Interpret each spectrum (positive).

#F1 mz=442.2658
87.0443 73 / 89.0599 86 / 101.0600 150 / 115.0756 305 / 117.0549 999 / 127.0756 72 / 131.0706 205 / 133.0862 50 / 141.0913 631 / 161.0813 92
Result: Ion C19H40NO10+, likely [M+NH4]+ of C19H36O10; structure open. Confidence 0.88. Elutes at 6.5 min.
Peaks:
87.0443 C4H7O2+
89.0599 C4H9O2+
101.0600 C5H9O2+
115.0756 C6H11O2+
117.0549 C5H9O3+
127.0756 C7H11O2+
131.0706 C6H11O3+
141.0913 C8H13O2+
161.0813 C7H13O4+
Structure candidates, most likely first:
C=COCCOCCOCCOCCOCCOCCOCCOCC(=O)OC as [M+NH4]+ 46%
NCCOCCOCCOCCOCCOCCOCCOCCOCCC(=O)O as [M+H]+ 6%
C=COCCOCCOCCOCCOCCOCCOCCOCCC(=O)O as [M+NH4]+ 4%
COC(=O)COCCOCCOCCOCCOCCOCCOCCOCCN as [M+H]+ 4%
COC(=O)COCCOCCOCCOCCOCCOCC(=O)OC(C)(C)C as [M+NH4]+ 3%
other 37%

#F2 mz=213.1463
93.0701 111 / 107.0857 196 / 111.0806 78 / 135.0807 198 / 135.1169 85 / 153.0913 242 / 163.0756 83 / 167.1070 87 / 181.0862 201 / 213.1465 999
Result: Best ion formula, uncertain: C10H22NaO3+. This ion alone may not settle the call. Elutes at 6.7 min.

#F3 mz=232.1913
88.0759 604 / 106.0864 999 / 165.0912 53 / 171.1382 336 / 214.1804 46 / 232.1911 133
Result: Likely N,N-bis(2-hydroxyethyl)octanamide, CCCCCCCC(=O)N(CCO)CCO (C12H25NO3, [M+H]+). Likely class: Fatty Acyls. Confidence 0.78. Elutes at 6.5 min.
Peaks:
88.0759 C4H10NO+
106.0864 C4H12NO2+ (piece *N(CCO)CCO)
171.1382 C10H19O2+
214.1804 C12H24NO2+
232.1911 C12H26NO3+ precursor
Structure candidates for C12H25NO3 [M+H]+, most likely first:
N,N-bis(2-hydroxyethyl)octanamide, CCCCCCCC(=O)N(CCO)CCO 78%
other 22%

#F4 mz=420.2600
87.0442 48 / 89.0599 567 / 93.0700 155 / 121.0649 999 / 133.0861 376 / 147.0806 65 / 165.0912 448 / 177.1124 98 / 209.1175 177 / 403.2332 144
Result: Likely OCCOCCOCCOCCOCCOCCOCCOc1ccccc1 (C20H34O8, [M+NH4]+). Likely class: Phenol ethers. Confidence 0.78. Elutes at 6.7 min.
Peaks:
87.0442 C4H7O2+
89.0599 C4H9O2+ (piece *CCOCCO)
93.0700 C7H9+
121.0649 C8H9O+ (piece *CCOc1ccccc1)
147.0806 C10H11O+
165.0912 C10H13O2+ (piece *CCOCCOc1ccccc1)
177.1124 C8H17O4+ (piece *CCOCCOCCOCCO)
209.1175 C12H17O3+ (piece *CCOCCOCCOc1ccccc1)
403.2332 C20H35O8+
Structure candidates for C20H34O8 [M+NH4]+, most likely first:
OCCOCCOCCOCCOCCOCCOCCOc1ccccc1 78%
other 22%

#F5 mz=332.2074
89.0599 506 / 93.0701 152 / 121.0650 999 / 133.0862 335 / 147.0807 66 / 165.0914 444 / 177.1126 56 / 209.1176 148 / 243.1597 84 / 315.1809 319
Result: Likely 2-[2-[2-[2-(2-phenoxyethoxy)ethoxy]ethoxy]ethoxy]ethanol, OCCOCCOCCOCCOCCOc1ccccc1 (C16H26O6, [M+NH4]+). Likely class: Phenol ethers. Confidence 0.76. Elutes at 6.4 min.
Peaks:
89.0599 C4H9O2+ (piece *CCOCCO)
93.0701 C7H9+
121.0650 C8H9O+ (piece *CCOc1ccccc1)
147.0807 C10H11O+
165.0914 C10H13O2+ (piece *CCOCCOc1ccccc1)
177.1126 C8H17O4+ (piece *CCOCCOCCOCCO)
243.1597 C13H23O4+
315.1809 C16H27O6+
Structure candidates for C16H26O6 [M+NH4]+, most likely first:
2-[2-[2-[2-(2-phenoxyethoxy)ethoxy]ethoxy]ethoxy]ethanol, OCCOCCOCCOCCOCCOc1ccccc1 76%
other 24%

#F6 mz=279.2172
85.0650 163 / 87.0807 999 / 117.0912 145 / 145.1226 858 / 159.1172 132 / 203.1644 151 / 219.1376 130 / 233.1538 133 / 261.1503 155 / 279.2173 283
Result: [M+H]+ of C14H30O5; a weak lead is CCOCC(C)OCC(C)OCC(C)OCC(C)O or something close to it. Likely class: Organooxygen compounds. Confidence 0.51. Elutes at 6.6 min.
Peaks:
85.0650 C5H9O+
87.0807 C5H11O+
117.0912 C6H13O2+
145.1226 C8H17O2+
203.1644 C11H23O3+
279.2173 C14H31O5+ precursor
Structure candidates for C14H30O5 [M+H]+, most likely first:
CCOCC(C)OCC(C)OCC(C)OCC(C)O 37%
2-[2-[2-(2-ethoxypropoxy)propoxy]propoxy]propan-1-ol, CCOC(C)COC(C)COC(C)COC(C)CO 11%
other 52%

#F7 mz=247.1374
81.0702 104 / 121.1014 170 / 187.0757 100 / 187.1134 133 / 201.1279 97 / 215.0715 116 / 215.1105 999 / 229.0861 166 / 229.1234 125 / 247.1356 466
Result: Ion C12H23O3S+, likely [M+H]+ of C12H22O3S; structure open. Confidence 0.71. Elutes at 6.5 min.
Peaks:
81.0702 C6H9+
121.1014 C9H13+
215.1105 C11H19O2S+
247.1356 C12H23O3S+ precursor

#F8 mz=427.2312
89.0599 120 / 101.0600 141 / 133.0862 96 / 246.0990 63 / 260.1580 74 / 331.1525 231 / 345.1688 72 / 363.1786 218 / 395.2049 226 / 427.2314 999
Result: Best ion formula, uncertain: C20H36NaO8+. The call may need more than this one scan. Confidence 0.54. Elutes at 6.1 min.
Peaks:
89.0599 C4H9O2+
101.0600 C5H9O2+
395.2049 C19H32NaO7+
427.2314 C20H36NaO8+ precursor

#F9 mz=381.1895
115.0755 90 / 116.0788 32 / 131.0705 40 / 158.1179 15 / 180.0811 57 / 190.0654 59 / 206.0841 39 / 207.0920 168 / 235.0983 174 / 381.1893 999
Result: Ion formula C18H30NaO7+; adduct and structure open. This ion alone may not settle the call. Elutes at 6.6 min.

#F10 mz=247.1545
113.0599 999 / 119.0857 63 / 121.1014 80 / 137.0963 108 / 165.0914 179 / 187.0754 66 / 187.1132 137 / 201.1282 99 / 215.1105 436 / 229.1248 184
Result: Ion C12H23O5+, likely [M+H]+ of C12H22O5; structure open. Confidence 0.83. Elutes at 6.1 min.
Peaks:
113.0599 C6H9O2+
119.0857 C9H11+
121.1014 C9H13+
137.0963 C9H13O+
165.0914 C10H13O2+

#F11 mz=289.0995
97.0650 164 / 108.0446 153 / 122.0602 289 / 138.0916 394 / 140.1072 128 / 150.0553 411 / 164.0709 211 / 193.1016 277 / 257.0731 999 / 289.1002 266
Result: Neutral losses: CH4O to 257.0731. Fragments with one fitting formula: 138.0916 C8H12NO+, 122.0602 C7H8NO+, 108.0446 C6H6NO+, 97.0650 C6H9O+. No confident formula. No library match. Elutes at 6.8 min.

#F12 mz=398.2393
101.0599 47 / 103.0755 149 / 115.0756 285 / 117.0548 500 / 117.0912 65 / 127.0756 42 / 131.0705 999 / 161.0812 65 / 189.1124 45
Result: Ion C17H36NO9+, likely [M+NH4]+ of C17H32O9; structure open. Likely class: Carboxylic acids and derivatives. Confidence 0.74. Elutes at 6.4 min.
Peaks:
101.0599 C5H9O2+
103.0755 C5H11O2+
115.0756 C6H11O2+
117.0548 C5H9O3+
117.0912 C6H13O2+
127.0756 C7H11O2+
131.0705 C6H11O3+
161.0812 C7H13O4+
189.1124 C9H17O4+

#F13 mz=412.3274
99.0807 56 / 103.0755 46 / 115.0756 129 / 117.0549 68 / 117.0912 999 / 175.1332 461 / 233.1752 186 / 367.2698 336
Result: Best ion formula, uncertain: C20H46NO7+. Confidence 0.59. Elutes at 6.3 min.
Peaks:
99.0807 C6H11O+
103.0755 C5H11O2+
115.0756 C6H11O2+
117.0549 C5H9O3+
117.0912 C6H13O2+
175.1332 C9H19O3+
367.2698 C18H39O7+
Structure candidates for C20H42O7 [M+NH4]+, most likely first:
CCOCC(C)OCC(C)OCC(C)OCC(C)OCC(C)OCC(C)O 32%
CCOC(C)COC(C)COC(C)COC(C)COC(C)COC(C)CO 15%
other 53%

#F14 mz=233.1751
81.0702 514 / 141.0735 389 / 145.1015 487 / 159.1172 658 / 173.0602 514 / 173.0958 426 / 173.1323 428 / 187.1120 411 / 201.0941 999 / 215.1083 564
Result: Ion formula C12H25O4+; adduct and structure open. A better scan would help confirm this. Elutes at 6.3 min.

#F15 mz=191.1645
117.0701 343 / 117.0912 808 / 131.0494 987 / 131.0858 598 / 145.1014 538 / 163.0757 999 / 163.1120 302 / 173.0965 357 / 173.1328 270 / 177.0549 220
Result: Ion C10H23O3+, likely [M+H]+ of C10H22O3; structure open. Some main peaks are unassigned, so the spectrum may be mixed. Elutes at 6.7 min.

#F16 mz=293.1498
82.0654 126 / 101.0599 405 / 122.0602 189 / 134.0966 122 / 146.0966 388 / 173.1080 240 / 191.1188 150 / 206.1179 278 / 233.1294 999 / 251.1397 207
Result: Best ion formula, uncertain: C15H21N2O4+. Confidence 0.79. Elutes at 6.2 min.
Peaks:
82.0654 C5H8N+
101.0599 C5H9O2+
122.0602 C7H8NO+
134.0966 C9H12N+
146.0966 C10H12N+
173.1080 C11H13N2+
191.1188 C11H15N2O+
206.1179 C12H16NO2+
233.1294 C13H17N2O2+
251.1397 C13H19N2O3+

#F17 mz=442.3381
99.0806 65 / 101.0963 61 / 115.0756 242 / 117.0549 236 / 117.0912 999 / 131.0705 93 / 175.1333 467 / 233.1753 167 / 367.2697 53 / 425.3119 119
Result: Tentatively PPG (7), CC(O)COC(C)COC(C)COC(C)COC(C)COC(C)COC(C)CO (C21H44O8, [M+NH4]+). Likely class: Organooxygen compounds. Confidence 0.66. Elutes at 6.8 min.
Peaks:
99.0806 C6H11O+
101.0963 C6H13O+
115.0756 C6H11O2+
117.0549 C5H9O3+
117.0912 C6H13O2+
131.0705 C6H11O3+
175.1333 C9H19O3+
233.1753 C12H25O4+
367.2697 C18H39O7+
425.3119 C21H45O8+
Structure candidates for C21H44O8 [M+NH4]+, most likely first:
PPG (7), CC(O)COC(C)COC(C)COC(C)COC(C)COC(C)COC(C)CO 66%
CC(O)COCC(C)OCC(C)OCC(C)OCC(C)OCC(C)OCC(C)O 4%
other 30%

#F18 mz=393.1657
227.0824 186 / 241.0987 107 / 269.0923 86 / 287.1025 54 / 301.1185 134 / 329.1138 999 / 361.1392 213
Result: Ion C19H25N2O7+, likely [M+H]+ of C19H24N2O7; structure open. Confidence 0.87. Elutes at 6.3 min.
Peaks:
227.0824 C13H11N2O2+
287.1025 C15H15N2O4+
301.1185 C16H17N2O4+
329.1138 C17H17N2O5+
361.1392 C18H21N2O6+

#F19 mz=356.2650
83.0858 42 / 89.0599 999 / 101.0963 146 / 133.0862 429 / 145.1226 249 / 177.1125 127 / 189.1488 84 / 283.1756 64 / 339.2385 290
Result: Likely CCCCOCCOCCOCCOCCOCCOCCO (C16H34O7, [M+NH4]+). Likely class: Organooxygen compounds. Confidence 0.70. Elutes at 6.1 min.
Peaks:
83.0858 C6H11+
89.0599 C4H9O2+ (piece *CCOCCO)
101.0963 C6H13O+ (piece *CCOCCCC)
145.1226 C8H17O2+ (piece *CCOCCOCCCC)
177.1125 C8H17O4+ (piece *CCOCCOCCOCCO)
189.1488 C10H21O3+ (piece *CCOCCOCCOCCCC)
283.1756 C12H27O7+ (piece *OCCOCCOCCOCCOCCOCCO)
339.2385 C16H35O7+
Structure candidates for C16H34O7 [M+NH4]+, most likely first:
CCCCOCCOCCOCCOCCOCCOCCO 70%
CC(C)COCCOCCOCCOCCOCCOCCO 3%
other 27%

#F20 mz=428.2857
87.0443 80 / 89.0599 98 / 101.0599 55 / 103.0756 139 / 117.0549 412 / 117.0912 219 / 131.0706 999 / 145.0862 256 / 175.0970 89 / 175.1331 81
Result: Ion C19H42NO9+, likely [M+NH4]+ of C19H38O9; structure open. Confidence 0.85. Elutes at 6.2 min.
Peaks:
87.0443 C4H7O2+
89.0599 C4H9O2+
101.0599 C5H9O2+
103.0756 C5H11O2+
117.0549 C5H9O3+
117.0912 C6H13O2+
131.0706 C6H11O3+
145.0862 C7H13O3+
175.0970 C8H15O4+
175.1331 C9H19O3+
Structure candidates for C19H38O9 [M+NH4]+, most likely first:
COC(=O)CCOCCOCCOCCOCCOCCOCCOC(C)C 18%
CCOCCOCCOCCOCCOCCOCCOCCC(=O)OCC 14%
other 68%

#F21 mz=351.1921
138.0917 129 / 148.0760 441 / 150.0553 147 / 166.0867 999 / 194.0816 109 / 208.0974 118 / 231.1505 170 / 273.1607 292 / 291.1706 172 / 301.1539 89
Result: Best ion formula, uncertain: C18H27N2O5+. Confidence 0.64. Elutes at 6.2 min.
Peaks:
138.0917 C8H12NO+
148.0760 C9H10NO+
150.0553 C8H8NO2+
166.0867 C9H12NO2+
194.0816 C10H12NO3+
208.0974 C11H14NO3+
231.1505 C14H19N2O+
273.1607 C16H21N2O2+
291.1706 C16H23N2O3+

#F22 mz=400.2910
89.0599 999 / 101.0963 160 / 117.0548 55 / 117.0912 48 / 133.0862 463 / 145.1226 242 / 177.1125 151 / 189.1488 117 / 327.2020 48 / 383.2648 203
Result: Likely CCCCOCCOCCOCCOCCOCCOCCOCCO (C18H38O8, [M+NH4]+). Likely class: Organooxygen compounds. Confidence 0.71. Elutes at 6.2 min.
Peaks:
89.0599 C4H9O2+ (piece *CCOCCO)
101.0963 C6H13O+ (piece *CCOCCCC)
117.0548 C5H9O3+
117.0912 C6H13O2+ (piece *OCCOCCCC)
145.1226 C8H17O2+ (piece *CCOCCOCCCC)
177.1125 C8H17O4+ (piece *CCOCCOCCOCCO)
189.1488 C10H21O3+ (piece *CCOCCOCCOCCCC)
327.2020 C14H31O8+ (piece *OCCOCCOCCOCCOCCOCCOCCO)
383.2648 C18H39O8+
Structure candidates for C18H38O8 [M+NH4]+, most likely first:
CCCCOCCOCCOCCOCCOCCOCCOCCO 71%
other 29%

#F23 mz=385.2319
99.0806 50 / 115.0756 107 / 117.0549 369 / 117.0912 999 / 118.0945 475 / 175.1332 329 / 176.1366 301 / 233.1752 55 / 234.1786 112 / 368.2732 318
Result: Fragments with one fitting formula: 117.0912 C6H13O2+, 117.0549 C5H9O3+, 115.0756 C6H11O2+. No confident formula. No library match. Elutes at 6.2 min.

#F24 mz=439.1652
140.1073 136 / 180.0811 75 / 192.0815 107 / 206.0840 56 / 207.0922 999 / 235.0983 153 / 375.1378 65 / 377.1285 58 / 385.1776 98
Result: [M+H]+ of C22H23ClN6O2; a weak lead is CC(O)CCc1nc(Cl)c(CO)n1Cc1ccc(-c2ccccc2-c2nn[nH]n2)cc1 or something close to it. Confidence 0.52. Elutes at 6.1 min.
Peaks:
140.1073 C8H14NO+
180.0811 C13H10N+
192.0815 C14H10N+
207.0922 C14H11N2+
235.0983 C14H11N4+
377.1285 C20H18ClN6+
385.1776 C22H21N6O+
Structure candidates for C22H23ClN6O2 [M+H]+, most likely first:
CC(O)CCc1nc(Cl)c(CO)n1Cc1ccc(-c2ccccc2-c2nn[nH]n2)cc1 31%
CCCC(O)c1nc(Cl)c(CO)n1Cc1ccc(-c2ccccc2-c2nn[nH]n2)cc1 6%
other 63%

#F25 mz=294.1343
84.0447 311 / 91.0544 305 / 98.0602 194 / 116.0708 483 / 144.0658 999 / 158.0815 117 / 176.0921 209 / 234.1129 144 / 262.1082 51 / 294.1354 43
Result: Tentatively dimethyl 2-[(2-phenylacetyl)amino]pentanedioate, COC(=O)CCC(NC(=O)Cc1ccccc1)C(=O)OC (C15H19NO5, [M+H]+). Likely class: Carboxylic acids and derivatives. Confidence 0.57. Elutes at 6.5 min.
Peaks:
84.0447 C4H6NO+
91.0544 C7H7+
98.0602 C5H8NO+
116.0708 C5H10NO2+
144.0658 C6H10NO3+
158.0815 C7H12NO3+
176.0921 C7H14NO4+
234.1129 C13H16NO3+
262.1082 C14H16NO4+
294.1354 C15H20NO5+ precursor
Structure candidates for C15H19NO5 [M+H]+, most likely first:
dimethyl 2-[(2-phenylacetyl)amino]pentanedioate, COC(=O)CCC(NC(=O)Cc1ccccc1)C(=O)OC 57%
2-(3-phenylpropanoylamino)hexanedioic acid, O=C(O)CCCC(NC(=O)CCc1ccccc1)C(=O)O 9%
other 34%

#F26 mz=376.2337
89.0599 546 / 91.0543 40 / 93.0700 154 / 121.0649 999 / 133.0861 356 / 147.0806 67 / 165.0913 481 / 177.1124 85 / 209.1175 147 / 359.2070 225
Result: Likely OCCOCCOCCOCCOCCOCCOc1ccccc1 (C18H30O7, [M+NH4]+). Likely class: Phenol ethers. Confidence 0.78. Elutes at 6.6 min.
Peaks:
89.0599 C4H9O2+ (piece *CCOCCO)
91.0543 C7H7+
93.0700 C7H9+
121.0649 C8H9O+ (piece *CCOc1ccccc1)
147.0806 C10H11O+
165.0913 C10H13O2+ (piece *CCOCCOc1ccccc1)
177.1124 C8H17O4+ (piece *CCOCCOCCOCCO)
359.2070 C18H31O7+
Structure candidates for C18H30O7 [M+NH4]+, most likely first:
OCCOCCOCCOCCOCCOCCOc1ccccc1 78%
other 22%

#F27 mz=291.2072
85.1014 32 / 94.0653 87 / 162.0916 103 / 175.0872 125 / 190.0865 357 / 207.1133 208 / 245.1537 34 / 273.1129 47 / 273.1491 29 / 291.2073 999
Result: Ion C17H27N2O2+, likely [M+H]+ of C17H26N2O2; structure open. Confidence 0.87. Elutes at 6.7 min.
Peaks:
85.1014 C6H13+
94.0653 C6H8N+
162.0916 C10H12NO+
175.0872 C10H11N2O+
190.0865 C11H12NO2+
207.1133 C11H15N2O2+
245.1537 C16H21O2+
291.2073 C17H27N2O2+ precursor

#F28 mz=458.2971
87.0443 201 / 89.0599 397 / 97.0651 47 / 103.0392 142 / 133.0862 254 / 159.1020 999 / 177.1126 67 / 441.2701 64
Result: Tentatively CCCCOC(=O)COCCOCCOCCOCCOCCOCCOCCO (C20H40O10, [M+NH4]+). Likely class: Carboxylic acids and derivatives. Confidence 0.57. Elutes at 6.5 min.
Peaks:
87.0443 C4H7O2+
89.0599 C4H9O2+
97.0651 C6H9O+
103.0392 C4H7O3+
159.1020 C8H15O3+
177.1126 C8H17O4+
441.2701 C20H41O10+
Structure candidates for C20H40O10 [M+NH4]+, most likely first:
CCCCOC(=O)COCCOCCOCCOCCOCCOCCOCCO 57%
other 43%

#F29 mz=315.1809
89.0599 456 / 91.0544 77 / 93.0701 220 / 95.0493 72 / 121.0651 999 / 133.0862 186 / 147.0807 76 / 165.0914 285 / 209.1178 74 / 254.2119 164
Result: Tentatively 2-[2-[2-[2-(2-phenoxyethoxy)ethoxy]ethoxy]ethoxy]ethanol, OCCOCCOCCOCCOCCOc1ccccc1 (C16H26O6, [M+H]+). Likely class: Phenol ethers. Confidence 0.68. Elutes at 6.4 min.
Peaks:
89.0599 C4H9O2+
91.0544 C7H7+
93.0701 C7H9+
95.0493 C6H7O+
121.0651 C8H9O+
147.0807 C10H11O+
165.0914 C10H13O2+
209.1178 C12H17O3+
Structure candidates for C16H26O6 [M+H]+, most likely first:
2-[2-[2-[2-(2-phenoxyethoxy)ethoxy]ethoxy]ethoxy]ethanol, OCCOCCOCCOCCOCCOc1ccccc1 68%
other 32%

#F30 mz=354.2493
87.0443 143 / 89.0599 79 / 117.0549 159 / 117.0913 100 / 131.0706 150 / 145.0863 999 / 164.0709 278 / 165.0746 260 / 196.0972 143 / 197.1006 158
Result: Best ion formula, uncertain: C16H36NO7+. Confidence 0.82. Elutes at 6.6 min.
Peaks:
87.0443 C4H7O2+
89.0599 C4H9O2+
117.0549 C5H9O3+
117.0913 C6H13O2+
131.0706 C6H11O3+
145.0863 C7H13O3+
164.0709 C9H10NO2+

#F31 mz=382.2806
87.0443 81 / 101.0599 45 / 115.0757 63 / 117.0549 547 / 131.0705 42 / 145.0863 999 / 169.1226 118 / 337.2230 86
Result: Ion C18H40NO7+, likely [M+NH4]+ of C18H36O7; structure open. Confidence 0.84. Elutes at 6.8 min.
Peaks:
87.0443 C4H7O2+
101.0599 C5H9O2+
115.0757 C6H11O2+
117.0549 C5H9O3+
131.0705 C6H11O3+
145.0863 C7H13O3+
169.1226 C10H17O2+
337.2230 C16H33O7+

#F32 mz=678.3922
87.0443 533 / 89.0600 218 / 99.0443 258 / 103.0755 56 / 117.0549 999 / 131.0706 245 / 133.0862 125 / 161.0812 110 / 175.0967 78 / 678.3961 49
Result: [M+NH4]+ of C29H56O16; a weak lead is COC(=O)CCOCCOCCOCCOCCOCCOCCOCCOCCOCCOCCOCCOCC(=O)OC or something close to it. Likely class: Carboxylic acids and derivatives. Confidence 0.50. Elutes at 6.3 min.
Peaks:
87.0443 C4H7O2+
89.0600 C4H9O2+
99.0443 C5H7O2+
103.0755 C5H11O2+
117.0549 C5H9O3+
131.0706 C6H11O3+
161.0812 C7H13O4+
175.0967 C8H15O4+
678.3961 C29H60NO16+ precursor
Structure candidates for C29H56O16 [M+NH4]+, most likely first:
COC(=O)CCOCCOCCOCCOCCOCCOCCOCCOCCOCCOCCOCCOCC(=O)OC 37%
COC(=O)CCOCCOCCOCCOCCOCCOCCOCCOCCOCCOCCOCCOCCC(=O)O 25%
CC(=O)OCCOCCOCCOCCOCCOCCOCCOCCOCCOCCOCCOCCOCCC(=O)O 7%
COC(=O)COCCOCCOCCOCCOCCOCCOCCOCCOCCOCCOCCOCCOC(C)=O 4%
other 27%

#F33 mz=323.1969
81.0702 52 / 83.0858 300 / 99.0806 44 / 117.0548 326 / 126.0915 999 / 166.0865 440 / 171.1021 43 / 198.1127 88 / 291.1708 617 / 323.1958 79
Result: Ion C17H27N2O4+, likely [M+H]+ of C17H26N2O4; structure open. Confidence 0.72. Elutes at 6.2 min.
Peaks:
81.0702 C6H9+
83.0858 C6H11+
99.0806 C6H11O+
117.0548 C5H9O3+
126.0915 C7H12NO+
166.0865 C9H12NO2+
171.1021 C9H15O3+
198.1127 C10H16NO3+
291.1708 C16H23N2O3+
323.1958 C17H27N2O4+ precursor

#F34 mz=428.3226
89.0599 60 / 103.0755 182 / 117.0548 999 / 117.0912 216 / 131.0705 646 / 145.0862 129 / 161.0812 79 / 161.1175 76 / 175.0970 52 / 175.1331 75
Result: Ion C20H46NO8+, likely [M+NH4]+ of C20H42O8; structure open. Confidence 0.82. Elutes at 6.3 min.
Peaks:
89.0599 C4H9O2+
103.0755 C5H11O2+
117.0548 C5H9O3+
117.0912 C6H13O2+
131.0705 C6H11O3+
145.0862 C7H13O3+
161.0812 C7H13O4+
161.1175 C8H17O3+
175.0970 C8H15O4+
175.1331 C9H19O3+

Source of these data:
Source given for the study: environmental samples
Instrument: Q Exactive
Material: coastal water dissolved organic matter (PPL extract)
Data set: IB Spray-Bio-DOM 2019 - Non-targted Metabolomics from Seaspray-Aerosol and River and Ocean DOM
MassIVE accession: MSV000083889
